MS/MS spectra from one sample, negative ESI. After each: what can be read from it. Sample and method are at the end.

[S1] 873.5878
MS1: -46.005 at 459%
> 30 %: 873.5887 [C47H86O12P- precursor]; 78.9581 [O3P-]; 301.7975; 307.2649 [C20H35O2-]; 403.2641 [C28H35O2-]. 10–30 %: 713.7524; 578.3699; 92.0475; 65.0560; 348.8529.
Call: Tentative composition C47H86O12P-. (p = 0.72). Retention time: 314 s. Collision energy 40.

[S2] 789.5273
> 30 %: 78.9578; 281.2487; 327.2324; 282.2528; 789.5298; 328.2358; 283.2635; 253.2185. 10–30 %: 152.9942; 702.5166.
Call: Tentative composition C45H75NO8P-. What was isolated is the M+1 isotope of that ion. Retention time: 318 s. Collision energy 40.

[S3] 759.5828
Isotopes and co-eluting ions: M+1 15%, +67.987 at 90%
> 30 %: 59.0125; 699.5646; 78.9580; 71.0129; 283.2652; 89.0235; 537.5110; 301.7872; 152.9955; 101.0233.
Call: Tentative composition C42H80NO10-. What was isolated is the M+1 isotope of that ion. Retention time: 320 s. Collision energy 40.

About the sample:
Species: Homo sapiens
Instrument: Thermo Q Exactive HF hybrid Orbitrap
Sample metadata: time: 4 days; strain: A549; treatment: mock infection (DMEM only); material: A549 cells
Dataset: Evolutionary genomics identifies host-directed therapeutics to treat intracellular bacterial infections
